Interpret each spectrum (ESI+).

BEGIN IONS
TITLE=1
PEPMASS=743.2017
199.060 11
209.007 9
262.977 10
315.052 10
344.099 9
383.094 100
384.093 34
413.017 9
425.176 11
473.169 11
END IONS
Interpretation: Tentative composition C30H40NaO20+. This scan alone may not settle the call. Confidence 0.81. Retention 0.9 min.
Annotated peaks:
  199.060 C9H11O5+
  209.007 C9H5O6+
  315.052 C7H16NaO12+
  383.094 C15H20NaO10+
  413.017 C10H14NaO16+
  425.176 C19H30NaO9+

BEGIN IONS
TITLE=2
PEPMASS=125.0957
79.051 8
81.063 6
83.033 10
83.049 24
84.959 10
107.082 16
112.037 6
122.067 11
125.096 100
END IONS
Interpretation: Tentative composition C8H13O+. Retention 0.8 min.

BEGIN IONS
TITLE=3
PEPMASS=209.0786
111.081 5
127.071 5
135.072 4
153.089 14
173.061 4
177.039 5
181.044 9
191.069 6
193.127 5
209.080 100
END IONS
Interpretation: By mass alone: 111.081 C7H11O+. No confident formula. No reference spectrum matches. Retention 1.8 min.

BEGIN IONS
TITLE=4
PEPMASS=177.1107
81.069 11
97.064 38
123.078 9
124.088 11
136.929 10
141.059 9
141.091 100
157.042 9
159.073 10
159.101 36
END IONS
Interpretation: Losses from the precursor: H2O to 159.101. No confident formula. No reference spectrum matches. Retention 0.6 min.

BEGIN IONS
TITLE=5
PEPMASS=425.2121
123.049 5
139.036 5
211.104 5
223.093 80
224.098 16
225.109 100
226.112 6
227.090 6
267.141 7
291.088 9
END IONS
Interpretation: C20H34NaO8+; most likely C20H34O8 as [M+Na]+. No structure assigned. Confidence 0.78. Retention 1.3 min.
Annotated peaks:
  139.036 C5H8NaO3+
  223.093 C10H16NaO4+
  225.109 C10H18NaO4+

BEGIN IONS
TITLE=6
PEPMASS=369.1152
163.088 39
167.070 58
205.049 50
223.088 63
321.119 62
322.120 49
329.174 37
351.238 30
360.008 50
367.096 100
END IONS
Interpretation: No confident formula. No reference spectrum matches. Retention 1.6 min.

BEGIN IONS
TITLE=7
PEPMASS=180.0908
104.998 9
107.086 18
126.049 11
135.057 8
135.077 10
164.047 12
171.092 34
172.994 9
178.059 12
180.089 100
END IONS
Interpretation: By mass alone: 107.086 C8H11+. No confident formula. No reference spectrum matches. Retention 0.9 min.

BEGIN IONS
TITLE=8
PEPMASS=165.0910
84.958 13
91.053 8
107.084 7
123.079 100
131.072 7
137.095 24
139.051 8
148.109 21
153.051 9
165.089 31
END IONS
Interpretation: C10H13O2+; most likely C10H12O2 as [M+H]+. No structure assigned. Much of the strong signal is not assigned to this ion. Retention 1.2 min.

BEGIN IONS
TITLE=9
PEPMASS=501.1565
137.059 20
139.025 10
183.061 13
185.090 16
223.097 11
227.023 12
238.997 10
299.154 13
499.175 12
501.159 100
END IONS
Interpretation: Tentative composition C20H30NaO13+. This scan alone may not settle the call. Retention 1.6 min.

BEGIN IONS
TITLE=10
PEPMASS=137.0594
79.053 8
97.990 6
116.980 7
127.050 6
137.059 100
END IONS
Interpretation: C8H9O2+; most likely C8H8O2 as [M+H]+. No structure assigned. Retention 1.5 min.

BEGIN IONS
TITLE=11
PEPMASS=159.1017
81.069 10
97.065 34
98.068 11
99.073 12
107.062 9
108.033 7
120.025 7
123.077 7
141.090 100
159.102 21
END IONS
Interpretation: C8H15O3+; most likely C8H14O3 as [M+H]+. No structure assigned. This scan alone may not settle the call. Confidence 0.92. Retention 1.0 min.
Annotated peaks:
  81.069 C6H9+ (C2H6O3 lost)
  97.065 C6H9O+ (C2H6O2 lost)
  141.090 C8H13O2+ (H2O lost)
  159.102 C8H15O3+ precursor

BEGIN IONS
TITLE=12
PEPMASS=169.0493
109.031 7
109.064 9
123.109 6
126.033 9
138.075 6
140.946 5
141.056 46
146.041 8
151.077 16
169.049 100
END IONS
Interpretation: C8H9O4+; most likely C8H8O4 as [M+H]+. No structure assigned. Retention 1.4 min.

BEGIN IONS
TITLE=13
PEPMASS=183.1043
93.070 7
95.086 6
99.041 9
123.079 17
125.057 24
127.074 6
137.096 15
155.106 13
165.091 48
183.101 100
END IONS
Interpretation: No confident formula. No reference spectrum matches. Retention 1.3 min.

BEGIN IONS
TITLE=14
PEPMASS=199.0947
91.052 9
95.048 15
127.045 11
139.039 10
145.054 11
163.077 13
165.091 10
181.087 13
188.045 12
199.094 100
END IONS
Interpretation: Tentative composition C8H16NaO4+. This scan alone may not settle the call. Retention 0.5 min.

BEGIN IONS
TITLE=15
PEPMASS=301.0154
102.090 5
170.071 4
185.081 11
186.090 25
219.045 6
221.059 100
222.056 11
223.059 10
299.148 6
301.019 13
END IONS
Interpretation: Losses from the precursor: SO3 to 221.059. Formula candidates: C10H10ClN4O3S+ (score 0.24, explains 59%). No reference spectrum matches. Retention 0.7 min.

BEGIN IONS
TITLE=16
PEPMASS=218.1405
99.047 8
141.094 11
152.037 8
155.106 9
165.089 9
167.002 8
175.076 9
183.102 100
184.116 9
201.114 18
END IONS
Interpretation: Losses from the precursor: NH3 to 201.114, H2O + NH3 to 183.102. No confident formula. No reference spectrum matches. Retention 1.3 min.

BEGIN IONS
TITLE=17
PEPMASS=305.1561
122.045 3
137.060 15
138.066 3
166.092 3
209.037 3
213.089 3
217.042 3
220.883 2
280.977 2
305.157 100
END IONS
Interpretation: Tentative composition C12H26NaO7+. This ion alone may not settle the call. Retention 1.5 min.

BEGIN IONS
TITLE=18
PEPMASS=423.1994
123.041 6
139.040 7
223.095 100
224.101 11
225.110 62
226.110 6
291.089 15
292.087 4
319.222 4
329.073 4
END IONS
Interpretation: Tentative composition C20H32NaO8+. Class: Macrolides and analogues. Confidence 0.86. Retention 1.3 min.
Annotated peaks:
  123.041 C5H8NaO2+
  223.095 C12H15O4+
  225.110 C10H18NaO4+

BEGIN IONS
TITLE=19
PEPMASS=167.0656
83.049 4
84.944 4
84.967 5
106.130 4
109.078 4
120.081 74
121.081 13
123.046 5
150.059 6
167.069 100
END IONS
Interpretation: No confident formula. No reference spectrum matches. Retention 0.5 min.

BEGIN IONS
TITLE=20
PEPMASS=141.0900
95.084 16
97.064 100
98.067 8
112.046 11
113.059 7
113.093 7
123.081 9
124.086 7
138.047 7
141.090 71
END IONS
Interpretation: Losses from the precursor: CH2O2 to 95.084. By mass alone: 123.081 C8H11O+. No confident formula. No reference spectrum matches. Retention 0.6 min.

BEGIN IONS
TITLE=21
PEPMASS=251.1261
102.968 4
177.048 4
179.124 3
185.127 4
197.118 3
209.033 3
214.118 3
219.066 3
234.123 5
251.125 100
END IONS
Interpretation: Tentative composition C12H20NaO4+. This scan alone may not settle the call. Retention 1.7 min.

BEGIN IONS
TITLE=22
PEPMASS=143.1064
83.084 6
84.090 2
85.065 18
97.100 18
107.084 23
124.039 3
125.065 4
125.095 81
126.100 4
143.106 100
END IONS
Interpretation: C8H15O2+; most likely C8H14O2 as [M+H]+. No structure assigned. This scan alone may not settle the call. Confidence 0.91. Retention 0.8 min.
Annotated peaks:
  85.065 C5H9O+ (C3H6O lost)
  97.100 C7H13+ (CH2O2 lost)
  125.095 C8H13O+ (H2O lost)
  143.106 C8H15O2+ precursor
Possible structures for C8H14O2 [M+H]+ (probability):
  CCCC1CCCC(=O)O1 0.07
  gamma-Octanolactone, CCCCC1CCC(=O)O1 0.03
  4-hydroxy-6-methylhept-3-en-2-one, CC(=O)C=C(O)CC(C)C 0.03
  something else 0.87

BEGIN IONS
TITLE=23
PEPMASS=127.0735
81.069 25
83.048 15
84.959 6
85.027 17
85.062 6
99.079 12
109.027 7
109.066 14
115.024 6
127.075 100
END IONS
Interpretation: Losses from the precursor: CO to 99.079, C2H2O to 85.062, C3H6 to 85.027, CH2O2 to 81.069. No confident formula. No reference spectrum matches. Retention 0.6 min.

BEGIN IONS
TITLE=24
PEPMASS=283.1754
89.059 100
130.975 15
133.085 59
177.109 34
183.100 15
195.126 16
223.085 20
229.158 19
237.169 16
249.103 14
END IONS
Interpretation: Tentative composition C12H27O7+. Retention 1.7 min.

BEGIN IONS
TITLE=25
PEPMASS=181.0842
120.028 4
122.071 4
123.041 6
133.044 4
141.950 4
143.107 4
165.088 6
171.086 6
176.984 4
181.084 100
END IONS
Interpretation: Tentative composition C8H14NaO3+. This scan alone may not settle the call. Retention 0.9 min.

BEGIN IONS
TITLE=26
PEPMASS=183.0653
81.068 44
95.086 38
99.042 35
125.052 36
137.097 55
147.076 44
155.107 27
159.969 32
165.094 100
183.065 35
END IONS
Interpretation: Tentative composition C9H11O4+. Retention 1.5 min.

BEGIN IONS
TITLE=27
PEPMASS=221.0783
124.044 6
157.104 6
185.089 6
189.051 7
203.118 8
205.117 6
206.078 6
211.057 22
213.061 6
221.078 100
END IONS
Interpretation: Tentative composition C10H14NaO4+. This scan alone may not settle the call. Retention 1.8 min.

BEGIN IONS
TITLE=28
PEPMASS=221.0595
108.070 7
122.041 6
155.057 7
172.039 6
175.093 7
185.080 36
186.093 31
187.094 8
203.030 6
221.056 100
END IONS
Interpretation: No confident formula. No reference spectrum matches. Retention 0.7 min.

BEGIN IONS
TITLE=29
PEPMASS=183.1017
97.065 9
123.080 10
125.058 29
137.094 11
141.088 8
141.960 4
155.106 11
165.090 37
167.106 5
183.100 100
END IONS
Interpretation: C10H15O3+; most likely C10H14O3 as [M+H]+. No structure assigned. This scan alone may not settle the call. Confidence 0.76. Retention 1.4 min.
Annotated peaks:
  97.065 C6H9O+ (C4H6O2 lost)
  123.080 C8H11O+ (C2H4O2 lost)
  155.106 C9H15O2+ (CO lost)
  165.090 C10H13O2+ (H2O lost)
  183.100 C10H15O3+ precursor

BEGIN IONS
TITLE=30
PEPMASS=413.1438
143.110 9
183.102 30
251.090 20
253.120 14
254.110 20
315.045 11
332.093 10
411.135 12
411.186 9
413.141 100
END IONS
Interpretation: Losses from the precursor: C6H10O5 to 251.090. No confident formula. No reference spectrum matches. Retention 0.9 min.

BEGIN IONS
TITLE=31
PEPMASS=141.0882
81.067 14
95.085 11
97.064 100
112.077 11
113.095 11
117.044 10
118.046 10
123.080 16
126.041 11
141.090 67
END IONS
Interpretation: Losses from the precursor: C2H4O2 to 81.067. No confident formula. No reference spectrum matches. Retention 1.0 min.

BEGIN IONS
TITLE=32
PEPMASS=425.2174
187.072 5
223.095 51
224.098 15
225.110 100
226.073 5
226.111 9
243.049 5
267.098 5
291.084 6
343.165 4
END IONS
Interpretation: Tentative composition C23H29N4O4+. This scan alone may not settle the call. Confidence 0.78. Retention 1.2 min.
Annotated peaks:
  223.095 C12H15O4+
  225.110 C10H15N3O3+•
  343.165 C19H23N2O4+ (C4H6N2 lost)

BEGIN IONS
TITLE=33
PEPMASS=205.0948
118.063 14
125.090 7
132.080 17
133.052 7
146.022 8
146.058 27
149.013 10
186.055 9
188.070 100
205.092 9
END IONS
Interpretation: By mass alone: 132.080 C9H10N+. No confident formula. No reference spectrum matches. Retention 0.8 min.

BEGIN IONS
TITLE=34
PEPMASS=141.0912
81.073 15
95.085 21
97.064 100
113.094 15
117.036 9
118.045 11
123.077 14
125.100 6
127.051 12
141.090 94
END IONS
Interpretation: C8H13O2+; most likely C8H12O2 as [M+H]+. No structure assigned. This scan alone may not settle the call. Confidence 0.75. Retention 1.0 min.
Annotated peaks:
  95.085 C7H11+ (CH2O2 lost)
  97.064 C6H9O+ (C2H4O lost)
  141.090 C8H13O2+ precursor
